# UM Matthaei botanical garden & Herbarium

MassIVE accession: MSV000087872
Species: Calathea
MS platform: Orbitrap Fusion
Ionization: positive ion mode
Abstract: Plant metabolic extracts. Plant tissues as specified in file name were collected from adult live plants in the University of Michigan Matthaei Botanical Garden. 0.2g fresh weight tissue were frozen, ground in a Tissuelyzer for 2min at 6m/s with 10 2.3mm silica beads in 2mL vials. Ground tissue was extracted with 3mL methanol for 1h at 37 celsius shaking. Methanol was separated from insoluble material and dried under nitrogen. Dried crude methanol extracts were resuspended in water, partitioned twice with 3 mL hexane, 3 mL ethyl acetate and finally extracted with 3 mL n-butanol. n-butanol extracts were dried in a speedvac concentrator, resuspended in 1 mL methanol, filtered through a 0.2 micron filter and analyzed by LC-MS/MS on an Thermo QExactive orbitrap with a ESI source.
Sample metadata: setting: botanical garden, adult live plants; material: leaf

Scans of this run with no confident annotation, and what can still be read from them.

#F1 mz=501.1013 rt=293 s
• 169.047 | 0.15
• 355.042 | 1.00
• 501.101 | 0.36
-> [M+Na]+ of C22H22O12; probably Mearnsitrin, COc1c(O)cc(-c2oc3cc(O)cc(O)c3c(=O)c2OC2OC(C)C(O)C(O)C2O)cc1O or a near isomer.
Fragment ions: m/z 501.101 C22H22NaO12+ (precursor) | m/z 355.042 C16H12NaO8+ | m/z 169.047 C6H10NaO4+
Chance of each structure for C22H22O12 [M+Na]+: 72% Mearnsitrin, COc1c(O)cc(-c2oc3cc(O)cc(O)c3c(=O)c2OC2OC(C)C(O)C(O)C2O)cc1O | 28% none of these

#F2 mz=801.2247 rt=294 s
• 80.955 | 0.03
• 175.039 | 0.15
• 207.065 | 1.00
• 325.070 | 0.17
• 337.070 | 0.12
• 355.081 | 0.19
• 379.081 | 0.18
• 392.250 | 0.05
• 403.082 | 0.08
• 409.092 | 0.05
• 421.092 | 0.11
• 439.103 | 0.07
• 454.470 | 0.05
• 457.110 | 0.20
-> Tentatively COc1cc(C=CC(=O)OC2C(c3c(O)c(C4OC(CO)C(O)C(O)C4O)c4oc(-c5ccc(O)cc5)cc(=O)c4c3O)OC(CO)C(O)C2O)cc(OC)c1O or a related isomer (C38H40O19, [M+H]+).
Fragment ions: m/z 439.103 C23H19O9+ | m/z 421.092 C23H17O8+ | m/z 409.092 C22H17O8+ | m/z 403.082 C23H15O7+ | m/z 379.081 C21H15O7+ | m/z 355.081 C19H15O7+ | m/z 337.070 C19H13O6+ | m/z 325.070 C18H13O6+ | m/z 207.065 C11H11O4+ | m/z 175.039 C10H7O3+
Chance of each structure for C38H40O19 [M+H]+: 30% COc1cc(C=CC(=O)OC2C(c3c(O)c(C4OC(CO)C(O)C(O)C4O)c(O)c4c(=O)cc(-c5ccc(O)cc5)oc34)OC(CO)C(O)C2O)cc(OC)c1O | 26% COc1cc(C=CC(=O)OC2C(c3c(O)c(C4OC(CO)C(O)C(O)C4O)c4oc(-c5ccc(O)cc5)cc(=O)c4c3O)OC(CO)C(O)C2O)cc(OC)c1O | 44% none of these

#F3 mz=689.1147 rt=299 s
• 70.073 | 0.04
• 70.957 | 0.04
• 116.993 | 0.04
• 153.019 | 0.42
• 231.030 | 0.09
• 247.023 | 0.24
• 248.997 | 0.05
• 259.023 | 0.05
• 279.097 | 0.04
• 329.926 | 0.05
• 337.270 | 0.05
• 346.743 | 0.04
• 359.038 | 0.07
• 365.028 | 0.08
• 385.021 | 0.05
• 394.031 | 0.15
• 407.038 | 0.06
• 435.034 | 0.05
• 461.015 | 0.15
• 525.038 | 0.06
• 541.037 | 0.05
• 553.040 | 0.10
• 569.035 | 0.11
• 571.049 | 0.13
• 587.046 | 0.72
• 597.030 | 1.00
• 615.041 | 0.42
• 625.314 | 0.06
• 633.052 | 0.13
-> Ion formula probably C34H25O16+.
Fragment ions: m/z 633.052 C30H17O16+ (loss of C4H8) | m/z 587.046 C29H15O14+ | m/z 571.049 C29H15O13+ | m/z 407.038 C21H11O9+ | m/z 359.038 C17H11O9+ | m/z 259.023 C13H7O6+ | m/z 247.023 C12H7O6+ | m/z 231.030 C12H7O5+ | m/z 153.019 C7H5O4+

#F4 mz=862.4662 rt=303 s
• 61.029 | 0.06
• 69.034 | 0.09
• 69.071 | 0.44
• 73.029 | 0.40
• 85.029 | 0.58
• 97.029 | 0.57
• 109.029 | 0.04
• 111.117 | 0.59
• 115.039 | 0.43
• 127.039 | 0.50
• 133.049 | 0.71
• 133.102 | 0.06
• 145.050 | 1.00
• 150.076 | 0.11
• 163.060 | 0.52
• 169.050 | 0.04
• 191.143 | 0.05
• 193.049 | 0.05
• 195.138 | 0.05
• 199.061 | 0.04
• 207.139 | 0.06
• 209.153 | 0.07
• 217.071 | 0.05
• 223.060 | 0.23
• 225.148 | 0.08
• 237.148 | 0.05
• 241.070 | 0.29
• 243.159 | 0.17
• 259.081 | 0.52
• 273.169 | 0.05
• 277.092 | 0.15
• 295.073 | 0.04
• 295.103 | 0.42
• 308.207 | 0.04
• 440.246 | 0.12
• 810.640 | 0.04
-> Ion formula probably C38H72NO20+.
Fragment ions: m/z 440.246 C26H34NO5+ | m/z 308.207 C14H30NO6+ | m/z 295.103 C11H19O9+ | m/z 277.092 C11H17O8+ | m/z 273.169 C14H25O5+ | m/z 259.081 C11H15O7+ | m/z 243.159 C13H23O4+ | m/z 241.070 C11H13O6+ | m/z 237.148 C14H21O3+ | m/z 225.148 C13H21O3+ | m/z 223.060 C11H11O5+ | m/z 217.071 C9H13O6+ | m/z 209.153 C13H21O2+ | m/z 207.139 C13H19O2+ | m/z 199.061 C9H11O5+ | m/z 195.138 C12H19O2+ | m/z 193.049 C10H9O4+ | m/z 191.143 C13H19O+ | m/z 169.050 C8H9O4+ | m/z 163.060 C6H11O5+ | m/z 150.076 C5H12NO4+ | m/z 145.050 C6H9O4+ | m/z 133.102 C10H13+ | m/z 133.049 C5H9O4+ | m/z 127.039 C6H7O3+ | m/z 115.039 C5H7O3+ | m/z 111.117 C8H15+ | m/z 109.029 C6H5O2+ | m/z 97.029 C5H5O2+ | m/z 85.029 C4H5O2+ | m/z 73.029 C3H5O2+ | m/z 69.071 C5H9+ | m/z 69.034 C4H5O+ | m/z 61.029 C2H5O2+

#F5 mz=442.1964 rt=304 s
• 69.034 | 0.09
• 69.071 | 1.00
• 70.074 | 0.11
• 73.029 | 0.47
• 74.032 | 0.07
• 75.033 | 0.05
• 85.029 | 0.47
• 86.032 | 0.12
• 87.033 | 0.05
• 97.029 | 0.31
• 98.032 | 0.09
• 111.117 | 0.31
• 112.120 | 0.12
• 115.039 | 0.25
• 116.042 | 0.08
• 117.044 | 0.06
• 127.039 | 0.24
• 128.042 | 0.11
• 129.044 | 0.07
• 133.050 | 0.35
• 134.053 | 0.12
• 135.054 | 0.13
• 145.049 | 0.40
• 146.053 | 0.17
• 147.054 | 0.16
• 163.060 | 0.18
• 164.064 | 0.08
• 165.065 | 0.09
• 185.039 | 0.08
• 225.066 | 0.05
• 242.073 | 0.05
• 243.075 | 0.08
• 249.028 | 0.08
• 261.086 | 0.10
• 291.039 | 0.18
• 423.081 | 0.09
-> Ion formula probably C23H28N3O6+. This scan alone may not settle the call.
Fragment ions: m/z 261.086 C13H13N2O4+ | m/z 225.066 C13H9N2O2+ | m/z 163.060 C6H11O5+ | m/z 145.049 C6H9O4+ | m/z 133.050 C5H9O4+ | m/z 127.039 C6H7O3+ | m/z 115.039 C5H7O3+ | m/z 111.117 C8H15+ | m/z 97.029 C5H5O2+ | m/z 85.029 C4H5O2+ | m/z 73.029 C3H5O2+ | m/z 69.071 C5H9+ | m/z 69.034 C4H5O+

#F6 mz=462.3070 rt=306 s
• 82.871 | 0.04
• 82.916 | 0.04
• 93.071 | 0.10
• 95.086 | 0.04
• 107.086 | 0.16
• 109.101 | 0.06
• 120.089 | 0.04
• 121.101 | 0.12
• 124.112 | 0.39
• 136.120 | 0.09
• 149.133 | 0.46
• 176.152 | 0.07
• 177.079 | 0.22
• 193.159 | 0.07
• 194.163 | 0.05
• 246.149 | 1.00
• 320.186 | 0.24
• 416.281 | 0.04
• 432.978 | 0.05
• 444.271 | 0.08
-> Ion formula probably C23H44NO8+. This scan alone may not settle the call.
Fragment ions: m/z 246.149 C15H20NO2+ | m/z 193.159 C13H21O+ | m/z 177.079 C10H11NO2+• | m/z 149.133 C11H17+ | m/z 121.101 C9H13+ | m/z 109.101 C8H13+ | m/z 107.086 C8H11+ | m/z 93.071 C7H9+

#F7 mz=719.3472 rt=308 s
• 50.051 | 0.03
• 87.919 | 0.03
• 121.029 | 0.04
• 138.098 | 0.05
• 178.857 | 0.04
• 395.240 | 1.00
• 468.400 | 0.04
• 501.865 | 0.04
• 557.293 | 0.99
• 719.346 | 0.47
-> Ion formula probably C32H56NaO16+.
Fragment ions: m/z 719.346 C32H56NaO16+ (precursor) | m/z 557.293 C26H46NaO11+ | m/z 395.240 C20H36NaO6+ | m/z 121.029 C7H5O2+

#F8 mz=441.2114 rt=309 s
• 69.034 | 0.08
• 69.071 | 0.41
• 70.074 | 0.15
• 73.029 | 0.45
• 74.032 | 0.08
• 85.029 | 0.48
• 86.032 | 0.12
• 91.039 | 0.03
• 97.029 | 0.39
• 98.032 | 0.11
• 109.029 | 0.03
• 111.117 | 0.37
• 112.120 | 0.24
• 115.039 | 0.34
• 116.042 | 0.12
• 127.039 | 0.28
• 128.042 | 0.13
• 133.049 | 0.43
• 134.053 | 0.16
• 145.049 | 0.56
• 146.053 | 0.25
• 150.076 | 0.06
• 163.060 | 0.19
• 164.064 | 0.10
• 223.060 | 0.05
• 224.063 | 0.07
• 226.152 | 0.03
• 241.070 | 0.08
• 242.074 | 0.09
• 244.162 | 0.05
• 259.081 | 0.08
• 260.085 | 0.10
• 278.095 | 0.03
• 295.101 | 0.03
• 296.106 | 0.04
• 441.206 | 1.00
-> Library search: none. No confident formula. Small ions: 115.039 C5H7O3+, 111.117 C8H15+, 97.029 C5H5O2+, 91.039 C3H7O3+, 85.029 C4H5O2+, 73.029 C3H5O2+, 69.071 C5H9+, 69.034 C4H5O+.

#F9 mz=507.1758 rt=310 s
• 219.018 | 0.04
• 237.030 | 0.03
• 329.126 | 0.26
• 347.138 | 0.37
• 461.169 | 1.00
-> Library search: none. Tentative formulas, best first: C27H27N2O8+ (91% of fragment height). Precursor loses CH2O2 to 461.169.

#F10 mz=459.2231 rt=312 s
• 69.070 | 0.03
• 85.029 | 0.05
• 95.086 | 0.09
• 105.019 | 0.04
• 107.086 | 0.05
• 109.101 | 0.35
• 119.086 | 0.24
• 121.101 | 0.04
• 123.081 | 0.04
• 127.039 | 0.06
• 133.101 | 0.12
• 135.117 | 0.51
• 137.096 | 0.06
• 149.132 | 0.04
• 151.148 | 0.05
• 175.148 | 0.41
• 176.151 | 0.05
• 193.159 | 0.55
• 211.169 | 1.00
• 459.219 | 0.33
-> Tentatively CC1=CC(=O)CC(C)(C)C1CCC(C)OC1OC(COC(=O)CC(=O)O)C(O)C(O)C1O or a related isomer (C22H34O10, [M+H]+).
Fragment ions: m/z 459.219 C22H35O10+ (precursor) | m/z 211.169 C13H23O2+ | m/z 193.159 C13H21O+ | m/z 175.148 C13H19+ | m/z 151.148 C11H19+ | m/z 149.132 C11H17+ | m/z 137.096 C9H13O+ | m/z 135.117 C10H15+ | m/z 133.101 C10H13+ | m/z 127.039 C6H7O3+ | m/z 121.101 C9H13+ | m/z 119.086 C9H11+ | m/z 109.101 C8H13+ | m/z 107.086 C8H11+ | m/z 105.019 C3H5O4+ | m/z 95.086 C7H11+ | m/z 85.029 C4H5O2+
Chance of each structure for C22H34O10 [M+H]+: 70% CC1=CC(=O)CC(C)(C)C1CCC(C)OC1OC(COC(=O)CC(=O)O)C(O)C(O)C1O | 30% none of these

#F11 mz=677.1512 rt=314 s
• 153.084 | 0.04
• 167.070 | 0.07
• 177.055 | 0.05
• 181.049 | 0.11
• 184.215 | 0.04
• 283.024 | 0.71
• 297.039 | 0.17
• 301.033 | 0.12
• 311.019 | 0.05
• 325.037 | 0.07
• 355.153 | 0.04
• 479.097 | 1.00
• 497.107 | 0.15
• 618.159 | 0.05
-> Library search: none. Tentative formulas, best first: C34H29O15+ (88% of fragment height). The first would be C34H28O15 as [M+H]+. Assuming C34H29O15+: fragments: 497.107 C25H21O11+, 479.097 C25H19O10+, 325.037 C17H9O7+, 301.033 C15H9O7+, 297.039 C16H9O6+, 181.049 C9H9O4+, 177.055 C10H9O3+, 167.070 C9H11O3+.

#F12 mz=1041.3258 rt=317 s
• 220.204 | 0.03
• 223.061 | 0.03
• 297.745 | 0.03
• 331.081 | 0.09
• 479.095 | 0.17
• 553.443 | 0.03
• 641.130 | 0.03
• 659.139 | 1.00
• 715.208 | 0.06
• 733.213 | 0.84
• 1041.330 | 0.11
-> Ion formula probably C50H57O24+. This ion alone may not settle the call.
Fragment ions: m/z 1041.330 C50H57O24+ (precursor) | m/z 733.213 C38H37O15+ | m/z 659.139 C34H27O14+ | m/z 331.081 C17H15O7+

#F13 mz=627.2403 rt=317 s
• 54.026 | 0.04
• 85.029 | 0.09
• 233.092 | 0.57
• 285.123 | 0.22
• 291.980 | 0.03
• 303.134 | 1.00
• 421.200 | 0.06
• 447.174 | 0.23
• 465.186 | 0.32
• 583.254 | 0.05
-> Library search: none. No confident formula. Precursor loses C6H10O5 to 465.186, C12H20O10 to 303.134. Small ions: 85.029 C4H5O2+.

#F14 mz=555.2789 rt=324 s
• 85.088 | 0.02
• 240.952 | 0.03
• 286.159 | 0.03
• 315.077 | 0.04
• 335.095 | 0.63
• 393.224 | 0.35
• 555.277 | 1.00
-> Ion formula probably C26H44NaO11+.
Fragment ions: m/z 555.277 C26H44NaO11+ (precursor) | m/z 393.224 C20H34NaO6+ | m/z 335.095 C11H20NaO10+

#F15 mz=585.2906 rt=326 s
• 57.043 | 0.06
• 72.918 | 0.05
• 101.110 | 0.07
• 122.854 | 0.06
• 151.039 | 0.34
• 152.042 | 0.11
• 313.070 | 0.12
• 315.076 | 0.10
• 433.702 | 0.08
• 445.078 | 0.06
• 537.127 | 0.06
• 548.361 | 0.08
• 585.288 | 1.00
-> Ion formula C27H46NaO12+; adduct and structure open. This scan alone may not settle the call.
